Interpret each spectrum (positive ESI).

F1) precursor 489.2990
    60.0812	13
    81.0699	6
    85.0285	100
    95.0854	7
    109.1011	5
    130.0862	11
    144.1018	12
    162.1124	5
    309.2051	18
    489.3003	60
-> Fragments with one fitting formula: 162.1124 C7H16NO3+, 144.1018 C7H14NO2+, 130.0862 C6H12NO2+, 95.0854 C7H11+, 85.0285 C4H5O2+, 81.0699 C6H9+, 60.0812 C3H10N+. Ranked ion formulas (unconfirmed): C24H45N2O6S+ 0.39. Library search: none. RT = 300 s

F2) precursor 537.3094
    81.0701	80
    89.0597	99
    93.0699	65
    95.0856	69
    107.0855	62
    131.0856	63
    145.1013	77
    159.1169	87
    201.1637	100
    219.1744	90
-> Fragments with one fitting formula: 159.1169 C12H15+, 145.1013 C11H13+, 131.0856 C10H11+, 107.0855 C8H11+, 95.0856 C7H11+, 93.0699 C7H9+, 89.0597 C4H9O2+, 81.0701 C6H9+. Ranked ion formulas (unconfirmed): C26H49O9S+ 0.15. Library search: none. RT = 304 s

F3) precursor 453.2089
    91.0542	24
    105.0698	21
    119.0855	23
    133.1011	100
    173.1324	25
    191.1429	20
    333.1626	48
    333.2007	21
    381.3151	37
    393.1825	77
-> Fragments with one fitting formula: 173.1324 C13H17+, 119.0855 C9H11+, 105.0698 C8H9+, 91.0542 C7H7+. No confident formula. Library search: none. RT = 296 s

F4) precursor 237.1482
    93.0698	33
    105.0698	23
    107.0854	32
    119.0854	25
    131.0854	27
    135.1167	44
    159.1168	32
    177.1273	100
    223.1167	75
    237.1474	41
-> Neutral losses: C2H4O2 to 177.1273. Fragments with one fitting formula: 159.1168 C12H15+, 135.1167 C10H15+, 131.0854 C10H11+, 119.0854 C9H11+, 107.0854 C8H11+, 105.0698 C8H9+, 93.0698 C7H9+. No confident formula. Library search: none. RT = 290 s

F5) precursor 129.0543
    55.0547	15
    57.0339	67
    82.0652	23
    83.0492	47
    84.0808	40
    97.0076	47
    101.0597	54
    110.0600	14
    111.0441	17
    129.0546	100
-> Neutral losses: H2O to 111.0441, CO to 101.0597, CH2O2 to 83.0492, C2H2O3 to 55.0547. Fragments with one fitting formula: 111.0441 C6H7O2+, 101.0597 C5H9O2+, 83.0492 C5H7O+, 57.0339 C3H5O+, 55.0547 C4H7+. No confident formula. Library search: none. RT = 294 s

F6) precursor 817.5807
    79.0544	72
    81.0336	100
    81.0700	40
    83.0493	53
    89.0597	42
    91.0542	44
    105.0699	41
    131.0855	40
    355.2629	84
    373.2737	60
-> Best ion formula, uncertain: C48H81O10+. RT = 291 s.
Annotated peaks: 373.2737: C24H37O3+; 355.2629: C24H35O2+; 131.0855: C10H11+; 105.0699: C8H9+; 91.0542: C7H7+; 83.0493: C5H7O+; 81.0700: C6H9+; 81.0336: C5H5O+; 79.0544: C6H7+

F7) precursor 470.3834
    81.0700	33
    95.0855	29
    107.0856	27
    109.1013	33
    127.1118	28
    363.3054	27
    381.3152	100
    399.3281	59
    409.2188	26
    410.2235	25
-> Best ion formula, uncertain: C27H52NO5+. RT = 299 s.
Annotated peaks: 381.3152: C27H41O+ (loss of H11NO4); 127.1118: C8H15O+; 109.1013: C8H13+; 107.0856: C8H11+; 95.0855: C7H11+; 81.0700: C6H9+

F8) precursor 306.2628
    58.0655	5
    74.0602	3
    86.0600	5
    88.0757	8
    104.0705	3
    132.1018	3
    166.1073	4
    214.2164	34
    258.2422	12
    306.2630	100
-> Best ion formula, uncertain: C16H36NO4+. This scan alone may not settle the call. RT = 292 s.
Structure candidates for C16H35NO4 [M+H]+, most likely first: 3-[decyl(2,3-dihydroxypropyl)amino]propane-1,2-diol, CCCCCCCCCCN(CC(O)CO)CC(O)CO 0.06; CCCCCCCCCC[N+]([O-])(CCO)CCOCCO (in silico) 0.04; other 0.90
Annotated peaks: 306.2630: C16H36NO4+ precursor; 258.2422: C15H32NO2+ (loss of CH4O2); 214.2164: C13H28NO+ (loss of C3H8O3); 166.1073: C6H16NO4+; 132.1018: C6H14NO2+; 104.0705: C4H10NO2+; 88.0757: C4H10NO+; 86.0600: C4H8NO+; 74.0602: C3H8NO+; 58.0655: C3H8N+

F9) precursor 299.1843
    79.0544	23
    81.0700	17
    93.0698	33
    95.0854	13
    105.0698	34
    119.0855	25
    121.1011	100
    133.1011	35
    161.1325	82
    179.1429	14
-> Ion C16H27O5+, likely [M+H]+ of C16H26O5; structure open. RT = 292 s.
Annotated peaks: 179.1429: C12H19O+; 161.1325: C12H17+; 121.1011: C9H13+; 119.0855: C9H11+; 105.0698: C8H9+; 95.0854: C7H11+; 93.0698: C7H9+; 81.0700: C6H9+; 79.0544: C6H7+

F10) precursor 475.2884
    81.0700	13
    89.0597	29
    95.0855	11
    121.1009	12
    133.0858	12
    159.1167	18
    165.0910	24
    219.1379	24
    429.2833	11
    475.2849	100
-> Best ion formula, uncertain: C28H43O4S+. This scan alone may not settle the call. RT = 292 s.
Annotated peaks: 475.2849: C28H43O4S+ precursor; 429.2833: C27H41O2S+ (loss of CH2O2); 219.1379: C14H19O2+; 165.0910: C10H13O2+; 159.1167: C12H15+; 121.1009: C9H13+; 95.0855: C7H11+; 81.0700: C6H9+

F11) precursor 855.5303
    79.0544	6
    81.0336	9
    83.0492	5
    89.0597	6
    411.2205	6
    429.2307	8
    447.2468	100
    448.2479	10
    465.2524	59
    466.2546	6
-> Fragments with one fitting formula: 89.0597 C4H9O2+, 81.0336 C5H5O+, 79.0544 C6H7+. No confident formula. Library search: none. RT = 296 s

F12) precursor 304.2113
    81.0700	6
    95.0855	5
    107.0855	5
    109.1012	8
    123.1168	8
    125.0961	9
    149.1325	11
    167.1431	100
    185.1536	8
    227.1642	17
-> Ion C15H30NO5+, likely [M+NH4]+ of C15H26O5; structure open. RT = 298 s.
Annotated peaks: 227.1642: C13H23O3+ (loss of C2H7NO2); 185.1536: C11H21O2+; 167.1431: C11H19O+; 149.1325: C11H17+; 125.0961: C8H13O+; 123.1168: C9H15+; 109.1012: C8H13+; 107.0855: C8H11+; 95.0855: C7H11+; 81.0700: C6H9+

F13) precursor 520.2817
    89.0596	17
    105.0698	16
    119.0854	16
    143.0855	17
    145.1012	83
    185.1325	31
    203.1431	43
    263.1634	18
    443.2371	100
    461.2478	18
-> Fragments with one fitting formula: 145.1012 C11H13+, 143.0855 C11H11+, 119.0854 C9H11+, 105.0698 C8H9+, 89.0596 C4H9O2+. No confident formula. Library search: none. RT = 294 s

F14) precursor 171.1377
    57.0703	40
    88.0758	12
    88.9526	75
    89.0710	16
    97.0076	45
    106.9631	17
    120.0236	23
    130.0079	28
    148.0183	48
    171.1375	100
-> The ion is C10H19O2+. Some main peaks are unassigned, so the spectrum may be mixed. RT = 305 s

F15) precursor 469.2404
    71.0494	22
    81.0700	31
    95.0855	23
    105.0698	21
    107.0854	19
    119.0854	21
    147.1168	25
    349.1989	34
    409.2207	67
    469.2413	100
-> Best ion formula, uncertain: C22H38NaO9+. Another ion of the same compound would help confirm this. RT = 299 s.
Annotated peaks: 469.2413: C22H38NaO9+ precursor; 409.2207: C20H34NaO7+ (loss of C2H4O2); 349.1989: C18H30NaO5+; 147.1168: C11H15+; 119.0854: C9H11+; 107.0854: C8H11+; 105.0698: C8H9+; 95.0855: C7H11+; 81.0700: C6H9+; 71.0494: C4H7O+

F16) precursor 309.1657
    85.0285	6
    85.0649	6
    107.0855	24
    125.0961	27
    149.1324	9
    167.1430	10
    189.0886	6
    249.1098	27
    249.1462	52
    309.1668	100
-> Fragments with one fitting formula: 167.1430 C11H19O+, 149.1324 C11H17+, 125.0961 C8H13O+, 107.0855 C8H11+, 85.0649 C5H9O+, 85.0285 C4H5O2+. No confident formula. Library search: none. RT = 293 s

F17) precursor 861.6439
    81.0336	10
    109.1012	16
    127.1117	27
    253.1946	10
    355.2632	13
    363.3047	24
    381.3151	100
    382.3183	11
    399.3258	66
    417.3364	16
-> Fragments with one fitting formula: 127.1117 C8H15O+, 109.1012 C8H13+, 81.0336 C5H5O+. No confident formula. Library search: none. RT = 297 s

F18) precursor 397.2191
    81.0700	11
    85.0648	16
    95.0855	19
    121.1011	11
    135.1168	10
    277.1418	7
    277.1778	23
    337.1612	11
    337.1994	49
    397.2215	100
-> Fragments with one fitting formula: 135.1168 C10H15+, 121.1011 C9H13+, 95.0855 C7H11+, 85.0648 C5H9O+, 81.0700 C6H9+. No confident formula. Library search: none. RT = 300 s

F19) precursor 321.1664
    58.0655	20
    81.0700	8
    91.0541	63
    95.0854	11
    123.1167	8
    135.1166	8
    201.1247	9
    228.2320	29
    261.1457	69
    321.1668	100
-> Ion C16H26NaO5+, likely [M+Na]+ of C16H26O5; structure open. RT = 301 s.
Annotated peaks: 321.1668: C16H26NaO5+ precursor; 261.1457: C14H22NaO3+ (loss of C2H4O2); 201.1247: C12H18NaO+; 135.1166: C10H15+; 123.1167: C9H15+; 95.0854: C7H11+; 91.0541: C7H7+; 81.0700: C6H9+

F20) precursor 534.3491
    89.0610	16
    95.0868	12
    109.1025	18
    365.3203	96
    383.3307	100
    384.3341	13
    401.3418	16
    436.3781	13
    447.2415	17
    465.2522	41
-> No confident formula. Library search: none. RT = 288 s

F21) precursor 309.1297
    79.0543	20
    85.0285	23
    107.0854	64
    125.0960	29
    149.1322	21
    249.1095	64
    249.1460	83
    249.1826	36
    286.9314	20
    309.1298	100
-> Best ion formula, uncertain: C11H21N2O8+. The call may need more than this one scan. RT = 291 s.
Structure candidates for C11H20N2O8 [M+H]+, most likely first: NC(=O)CCC(NCC(=O)C(O)C(O)C(O)CO)C(=O)O 0.21; other 0.79
Annotated peaks: 309.1298: C11H21N2O8+ precursor; 125.0960: C8H13O+; 107.0854: C8H11+; 85.0285: C4H5O2+; 79.0543: C6H7+

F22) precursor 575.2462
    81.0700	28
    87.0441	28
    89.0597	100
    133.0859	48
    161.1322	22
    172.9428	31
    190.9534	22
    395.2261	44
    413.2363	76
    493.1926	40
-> Fragments with one fitting formula: 161.1322 C12H17+, 89.0597 C4H9O2+, 87.0441 C4H7O2+, 81.0700 C6H9+. No confident formula. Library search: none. RT = 300 s

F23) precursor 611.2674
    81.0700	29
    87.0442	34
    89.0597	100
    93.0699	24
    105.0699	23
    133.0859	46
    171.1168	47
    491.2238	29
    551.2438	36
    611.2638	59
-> Best ion formula, uncertain: C28H44NaO13+. RT = 303 s.
Annotated peaks: 611.2638: C28H44NaO13+ precursor; 491.2238: C24H36NaO9+; 171.1168: C13H15+; 105.0699: C8H9+; 93.0699: C7H9+; 89.0597: C4H9O2+; 87.0442: C4H7O2+; 81.0700: C6H9+

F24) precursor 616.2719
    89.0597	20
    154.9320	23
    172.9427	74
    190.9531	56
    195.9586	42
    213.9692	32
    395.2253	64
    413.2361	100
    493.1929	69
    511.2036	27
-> Fragments with one fitting formula: 89.0597 C4H9O2+. No confident formula. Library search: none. RT = 293 s

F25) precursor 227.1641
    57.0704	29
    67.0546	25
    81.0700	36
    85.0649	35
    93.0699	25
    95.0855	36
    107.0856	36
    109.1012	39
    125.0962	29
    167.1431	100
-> Neutral losses: C2H4O2 to 167.1431. Fragments with one fitting formula: 167.1431 C11H19O+, 125.0962 C8H13O+, 109.1012 C8H13+, 107.0856 C8H11+, 95.0855 C7H11+, 93.0699 C7H9+, 85.0649 C5H9O+, 81.0700 C6H9+, 67.0546 C5H7+, 57.0704 C4H9+. No confident formula. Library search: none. RT = 304 s

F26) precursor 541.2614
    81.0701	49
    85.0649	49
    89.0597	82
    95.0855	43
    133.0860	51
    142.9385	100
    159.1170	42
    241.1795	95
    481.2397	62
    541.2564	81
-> Neutral losses: C2H4O2 to 481.2397. Fragments with one fitting formula: 159.1170 C12H15+, 95.0855 C7H11+, 89.0597 C4H9O2+, 85.0649 C5H9O+, 81.0701 C6H9+. No confident formula. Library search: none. RT = 301 s

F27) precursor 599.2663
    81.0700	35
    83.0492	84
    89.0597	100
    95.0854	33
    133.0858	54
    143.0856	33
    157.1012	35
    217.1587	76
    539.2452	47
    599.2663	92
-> Best ion formula, uncertain: C27H44NaO13+. Another ion of the same compound would help confirm this. RT = 294 s.
Annotated peaks: 599.2663: C27H44NaO13+ precursor; 539.2452: C25H40NaO11+ (loss of C2H4O2); 217.1587: C15H21O+; 157.1012: C12H13+; 143.0856: C11H11+; 95.0854: C7H11+; 89.0597: C4H9O2+; 83.0492: C5H7O+; 81.0700: C6H9+

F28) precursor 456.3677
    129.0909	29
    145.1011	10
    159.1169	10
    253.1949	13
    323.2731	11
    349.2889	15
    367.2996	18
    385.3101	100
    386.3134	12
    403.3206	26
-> Tentatively CC(O)C(O)CCC(C)C1CCC2C3C(O)CC4CC(O)CCC4(C)C3CC(O)C12C or a related isomer (C26H46O5, [M+NH4]+). Class: Steroids and steroid derivatives. RT = 288 s.
Structure candidates for C26H46O5 [M+NH4]+, most likely first: CC(O)C(O)CCC(C)C1CCC2C3C(O)CC4CC(O)CCC4(C)C3CC(O)C12C 0.22; CC(CCC(O)CCO)C1CCC2C3C(O)CC4CC(O)CCC4(C)C3CC(O)C12C 0.13; other 0.65
Annotated peaks: 403.3206: C26H43O3+ (loss of 2 H2O + NH3); 385.3101: C26H41O2+ (loss of H9NO3); 367.2996: C26H39O+ (loss of H11NO4); 323.2731: C24H35+; 159.1169: C12H15+; 145.1011: C11H13+; 129.0909: C7H13O2+

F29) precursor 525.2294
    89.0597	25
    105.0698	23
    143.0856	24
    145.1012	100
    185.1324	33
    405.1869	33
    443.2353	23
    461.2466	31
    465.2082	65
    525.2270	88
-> Neutral losses: C2H4O2 to 465.2082. Fragments with one fitting formula: 145.1012 C11H13+, 143.0856 C11H11+, 105.0698 C8H9+, 89.0597 C4H9O2+. Ranked ion formulas (unconfirmed): C22H41N2O8S2+ 0.08. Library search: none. RT = 288 s

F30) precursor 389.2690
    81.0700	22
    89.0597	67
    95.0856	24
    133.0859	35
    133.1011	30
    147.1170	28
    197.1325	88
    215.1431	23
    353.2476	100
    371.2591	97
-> Neutral losses: H2O to 371.2591, 2 H2O to 353.2476. Fragments with one fitting formula: 147.1170 C11H15+, 95.0856 C7H11+, 89.0597 C4H9O2+, 81.0700 C6H9+. No confident formula. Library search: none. RT = 288 s

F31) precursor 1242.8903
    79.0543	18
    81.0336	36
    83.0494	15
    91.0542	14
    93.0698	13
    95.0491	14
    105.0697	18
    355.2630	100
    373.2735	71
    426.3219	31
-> Fragments with one fitting formula: 105.0697 C8H9+, 95.0491 C6H7O+, 93.0698 C7H9+, 91.0542 C7H7+, 83.0494 C5H7O+, 81.0336 C5H5O+, 79.0543 C6H7+. No confident formula. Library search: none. RT = 297 s

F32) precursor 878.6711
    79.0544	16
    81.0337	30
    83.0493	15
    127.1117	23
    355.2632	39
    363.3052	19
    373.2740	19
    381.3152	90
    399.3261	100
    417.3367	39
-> Fragments with one fitting formula: 127.1117 C8H15O+, 83.0493 C5H7O+, 81.0337 C5H5O+, 79.0544 C6H7+. No confident formula. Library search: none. RT = 298 s

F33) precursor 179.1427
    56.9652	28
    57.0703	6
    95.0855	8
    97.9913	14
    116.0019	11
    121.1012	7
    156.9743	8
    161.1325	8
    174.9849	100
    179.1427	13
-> The ion is C12H19O+. Some main peaks are unassigned, so the spectrum may be mixed. RT = 301 s

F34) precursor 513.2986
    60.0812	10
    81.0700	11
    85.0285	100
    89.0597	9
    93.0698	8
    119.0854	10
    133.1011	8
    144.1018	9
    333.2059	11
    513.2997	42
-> Fragments with one fitting formula: 144.1018 C7H14NO2+, 119.0854 C9H11+, 93.0698 C7H9+, 89.0597 C4H9O2+, 85.0285 C4H5O2+, 81.0700 C6H9+, 60.0812 C3H10N+. Ranked ion formulas (unconfirmed): C26H45N2O6S+ 0.49. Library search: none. RT = 291 s

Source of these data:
Source: Homo sapiens
Mass spectrometer: Q Exactive
Study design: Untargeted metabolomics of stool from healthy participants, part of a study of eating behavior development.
Run details: clinical group: healthy; method: C18 RP-UHPLC, Q Exactive, positive mode; extract: ethanol-water (9:1); material: stool
Project: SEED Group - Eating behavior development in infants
